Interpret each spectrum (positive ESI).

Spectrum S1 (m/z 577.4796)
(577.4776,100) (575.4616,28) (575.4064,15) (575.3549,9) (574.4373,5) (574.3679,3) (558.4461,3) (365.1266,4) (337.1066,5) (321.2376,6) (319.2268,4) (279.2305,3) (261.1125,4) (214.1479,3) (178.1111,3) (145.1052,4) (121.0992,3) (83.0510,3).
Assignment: Composition C34H66NaO5+; not identified further. Another ion of the same compound would help confirm this. RT = 570 s

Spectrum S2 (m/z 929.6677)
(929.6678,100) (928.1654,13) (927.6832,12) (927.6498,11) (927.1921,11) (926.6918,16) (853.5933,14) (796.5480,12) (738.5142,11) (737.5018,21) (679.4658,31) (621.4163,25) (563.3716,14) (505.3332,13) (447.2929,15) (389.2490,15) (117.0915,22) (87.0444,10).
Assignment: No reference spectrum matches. No formula scored well. By mass alone: 117.0915 C6H13O2+, 87.0444 C4H7O2+. RT = 574 s

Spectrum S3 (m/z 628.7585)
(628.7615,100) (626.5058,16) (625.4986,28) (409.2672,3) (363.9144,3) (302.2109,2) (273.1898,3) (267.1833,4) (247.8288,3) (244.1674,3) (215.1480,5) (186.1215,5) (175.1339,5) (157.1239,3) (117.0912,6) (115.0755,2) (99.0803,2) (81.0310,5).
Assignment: Reads as inorganic or metal-containing ion. A better scan would help confirm this. RT = 572 s

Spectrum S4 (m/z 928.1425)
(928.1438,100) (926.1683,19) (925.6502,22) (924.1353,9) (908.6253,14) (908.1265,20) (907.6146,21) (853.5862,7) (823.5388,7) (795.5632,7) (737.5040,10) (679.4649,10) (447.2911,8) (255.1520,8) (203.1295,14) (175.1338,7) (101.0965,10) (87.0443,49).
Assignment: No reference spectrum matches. No formula scored well. By mass alone: 101.0965 C6H13O+, 87.0443 C4H7O2+. RT = 580 s

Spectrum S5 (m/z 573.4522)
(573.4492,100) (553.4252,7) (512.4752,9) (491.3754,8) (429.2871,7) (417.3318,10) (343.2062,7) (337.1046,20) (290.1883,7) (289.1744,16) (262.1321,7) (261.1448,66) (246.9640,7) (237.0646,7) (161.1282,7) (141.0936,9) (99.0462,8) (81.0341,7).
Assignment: Ion formula probably C36H61O5+. A better scan would help confirm this. RT = 566 s

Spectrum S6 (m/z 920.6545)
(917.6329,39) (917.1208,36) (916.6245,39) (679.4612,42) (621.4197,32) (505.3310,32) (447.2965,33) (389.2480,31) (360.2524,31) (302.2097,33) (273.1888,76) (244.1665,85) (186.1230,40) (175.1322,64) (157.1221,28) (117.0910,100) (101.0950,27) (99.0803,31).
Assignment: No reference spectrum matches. No formula scored well. By mass alone: 157.1221 C9H17O2+, 117.0910 C6H13O2+. RT = 573 s

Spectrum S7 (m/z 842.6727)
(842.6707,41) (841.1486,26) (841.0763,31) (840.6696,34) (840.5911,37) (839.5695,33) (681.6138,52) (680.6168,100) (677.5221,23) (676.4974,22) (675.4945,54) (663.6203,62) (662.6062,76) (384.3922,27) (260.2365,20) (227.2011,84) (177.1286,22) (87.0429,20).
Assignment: Probably HexCer 42:2;O4, C48H91NO10, as [M+H]+. RT = 564 s

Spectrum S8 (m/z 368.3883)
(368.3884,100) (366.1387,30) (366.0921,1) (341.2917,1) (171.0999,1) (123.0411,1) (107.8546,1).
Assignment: Ion formula probably C24H50NO+. This spectrum alone may not be enough to confirm it. RT = 569 s

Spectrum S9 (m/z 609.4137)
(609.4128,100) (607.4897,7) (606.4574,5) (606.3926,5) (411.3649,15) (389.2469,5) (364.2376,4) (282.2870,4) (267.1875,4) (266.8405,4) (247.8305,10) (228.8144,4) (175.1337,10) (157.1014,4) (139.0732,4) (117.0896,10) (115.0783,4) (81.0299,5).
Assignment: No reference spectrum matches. No formula scored well. By mass alone: 157.1014 C12H13+. RT = 561 s

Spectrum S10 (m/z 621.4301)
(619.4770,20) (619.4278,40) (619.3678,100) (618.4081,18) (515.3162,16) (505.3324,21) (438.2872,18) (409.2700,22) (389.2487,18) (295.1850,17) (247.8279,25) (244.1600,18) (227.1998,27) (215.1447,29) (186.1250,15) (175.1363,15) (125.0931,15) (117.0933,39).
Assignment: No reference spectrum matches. No formula scored well. RT = 576 s

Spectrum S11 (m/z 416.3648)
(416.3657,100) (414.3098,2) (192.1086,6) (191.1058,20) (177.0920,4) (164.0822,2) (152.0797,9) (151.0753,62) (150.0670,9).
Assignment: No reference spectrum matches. Candidate ion formulas, none certain: C24H51NO2P+ 0.17. RT = 564 s

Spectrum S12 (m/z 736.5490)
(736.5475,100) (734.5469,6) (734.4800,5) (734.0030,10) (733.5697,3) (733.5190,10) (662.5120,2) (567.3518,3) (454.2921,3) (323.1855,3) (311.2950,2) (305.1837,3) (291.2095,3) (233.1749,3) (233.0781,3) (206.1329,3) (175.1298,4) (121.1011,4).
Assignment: Ion formula probably C44H75NNaO6+. Another ion of the same compound would help confirm this. RT = 574 s

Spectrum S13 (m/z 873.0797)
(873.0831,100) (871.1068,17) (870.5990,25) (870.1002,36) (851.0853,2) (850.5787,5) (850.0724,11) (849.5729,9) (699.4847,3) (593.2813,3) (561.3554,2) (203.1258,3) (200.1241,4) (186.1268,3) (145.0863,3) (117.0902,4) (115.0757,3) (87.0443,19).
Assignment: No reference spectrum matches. No formula scored well. By mass alone: 145.0863 C7H13O3+, 115.0757 C6H11O2+, 87.0443 C4H7O2+. RT = 562 s

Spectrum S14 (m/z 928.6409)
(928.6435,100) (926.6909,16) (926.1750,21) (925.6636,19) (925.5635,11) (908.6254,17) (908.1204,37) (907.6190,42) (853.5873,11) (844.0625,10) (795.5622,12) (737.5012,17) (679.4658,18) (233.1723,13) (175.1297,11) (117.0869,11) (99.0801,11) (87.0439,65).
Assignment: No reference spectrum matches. No formula scored well. By mass alone: 87.0439 C4H7O2+. RT = 580 s

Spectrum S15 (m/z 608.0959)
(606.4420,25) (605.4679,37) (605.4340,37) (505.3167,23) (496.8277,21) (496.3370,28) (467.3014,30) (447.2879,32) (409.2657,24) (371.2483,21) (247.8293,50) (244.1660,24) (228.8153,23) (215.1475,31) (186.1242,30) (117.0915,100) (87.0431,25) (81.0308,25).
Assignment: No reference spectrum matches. No formula scored well. By mass alone: 117.0915 C6H13O2+, 87.0431 C4H7O2+. RT = 563 s

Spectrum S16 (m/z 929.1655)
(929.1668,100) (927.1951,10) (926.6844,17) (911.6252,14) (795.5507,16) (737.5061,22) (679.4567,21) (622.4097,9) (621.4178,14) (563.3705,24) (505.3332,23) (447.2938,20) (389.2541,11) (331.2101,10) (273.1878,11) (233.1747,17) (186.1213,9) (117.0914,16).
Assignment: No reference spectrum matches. No formula scored well. By mass alone: 117.0914 C6H13O2+. RT = 574 s

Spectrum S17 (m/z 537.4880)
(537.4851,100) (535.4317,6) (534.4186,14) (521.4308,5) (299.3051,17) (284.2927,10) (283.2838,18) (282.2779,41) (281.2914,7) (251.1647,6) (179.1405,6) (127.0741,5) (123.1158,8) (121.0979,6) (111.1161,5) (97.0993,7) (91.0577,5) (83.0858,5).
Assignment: Ion formula probably C34H65O4+. Another ion of the same compound would help confirm this. RT = 570 s

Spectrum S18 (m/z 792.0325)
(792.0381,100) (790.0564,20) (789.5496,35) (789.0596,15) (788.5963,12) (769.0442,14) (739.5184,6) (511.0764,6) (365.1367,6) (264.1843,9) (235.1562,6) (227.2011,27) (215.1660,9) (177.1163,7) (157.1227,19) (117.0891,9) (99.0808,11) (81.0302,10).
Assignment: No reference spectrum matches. No formula scored well. By mass alone: 157.1227 C9H17O2+, 99.0808 C6H11O+. RT = 565 s

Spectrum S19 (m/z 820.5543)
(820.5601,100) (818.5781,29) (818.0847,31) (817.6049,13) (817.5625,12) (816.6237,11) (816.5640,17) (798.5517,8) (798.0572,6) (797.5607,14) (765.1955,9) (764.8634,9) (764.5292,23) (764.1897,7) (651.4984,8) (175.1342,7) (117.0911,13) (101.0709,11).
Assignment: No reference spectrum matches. No formula scored well. By mass alone: 117.0911 C6H13O2+, 101.0709 C4H9N2O+. RT = 577 s

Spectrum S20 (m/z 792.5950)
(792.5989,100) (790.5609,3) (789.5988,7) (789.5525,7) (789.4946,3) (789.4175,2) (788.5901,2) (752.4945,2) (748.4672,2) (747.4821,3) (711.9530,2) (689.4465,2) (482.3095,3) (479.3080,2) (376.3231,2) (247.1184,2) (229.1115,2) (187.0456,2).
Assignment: Ion formula probably C44H83NNaO9+. Another ion of the same compound would help confirm this. RT = 580 s

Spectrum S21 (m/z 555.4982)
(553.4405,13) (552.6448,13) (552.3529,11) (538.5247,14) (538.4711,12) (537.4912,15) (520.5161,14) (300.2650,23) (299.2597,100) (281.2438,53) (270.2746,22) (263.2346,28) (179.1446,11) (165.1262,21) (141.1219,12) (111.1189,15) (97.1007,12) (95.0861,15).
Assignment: Ion formula probably C34H67O5+. RT = 564 s

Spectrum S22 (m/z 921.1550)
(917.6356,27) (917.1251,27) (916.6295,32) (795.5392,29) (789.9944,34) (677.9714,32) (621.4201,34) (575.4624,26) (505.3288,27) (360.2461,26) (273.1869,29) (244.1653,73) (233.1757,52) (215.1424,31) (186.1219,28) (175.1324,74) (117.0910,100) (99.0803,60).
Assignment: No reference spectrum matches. No formula scored well. By mass alone: 117.0910 C6H13O2+, 99.0803 C6H11O+. RT = 572 s

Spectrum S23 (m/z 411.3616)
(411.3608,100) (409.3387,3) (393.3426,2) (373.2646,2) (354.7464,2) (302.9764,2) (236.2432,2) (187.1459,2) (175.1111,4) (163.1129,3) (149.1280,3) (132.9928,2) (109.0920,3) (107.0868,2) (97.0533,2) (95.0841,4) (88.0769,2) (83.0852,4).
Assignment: Composition C29H47O+; not identified further. A better scan would help confirm this. RT = 578 s

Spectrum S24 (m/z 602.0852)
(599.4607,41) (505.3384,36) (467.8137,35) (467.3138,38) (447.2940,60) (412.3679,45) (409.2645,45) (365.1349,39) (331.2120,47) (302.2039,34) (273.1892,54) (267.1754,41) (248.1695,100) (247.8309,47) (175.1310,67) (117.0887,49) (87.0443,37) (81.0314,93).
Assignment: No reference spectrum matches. No formula scored well. By mass alone: 87.0443 C4H7O2+. RT = 564 s

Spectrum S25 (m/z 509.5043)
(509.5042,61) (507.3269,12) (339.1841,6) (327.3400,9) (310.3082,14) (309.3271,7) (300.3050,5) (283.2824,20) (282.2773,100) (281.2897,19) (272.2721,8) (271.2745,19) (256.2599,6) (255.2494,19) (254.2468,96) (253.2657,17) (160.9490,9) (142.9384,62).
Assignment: Tentatively N-[2-(tetradecanoylamino)ethyl]hexadecanamide, CCCCCCCCCCCCCCCC(=O)NCCNC(=O)CCCCCCCCCCCCC or a related isomer (C32H64N2O2, [M+H]+). RT = 582 s.
Structure candidates for C32H64N2O2 [M+H]+, most likely first: N-[2-(tetradecanoylamino)ethyl]hexadecanamide, CCCCCCCCCCCCCCCC(=O)NCCNC(=O)CCCCCCCCCCCCC, p=60%; something else, p=40%
Peaks: 509.5042 precursor; 310.3082 C20H40NO+ (C12H25NO lost); 309.3271 C20H41N2+; 282.2773 C18H36NO+; 271.2745 C16H35N2O+; 254.2468 C16H32NO+

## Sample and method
Organism or sample type: Homo sapiens
Mass spectrometer: maXis
Sample: material: feces
Project: Danone fermentation study
MassIVE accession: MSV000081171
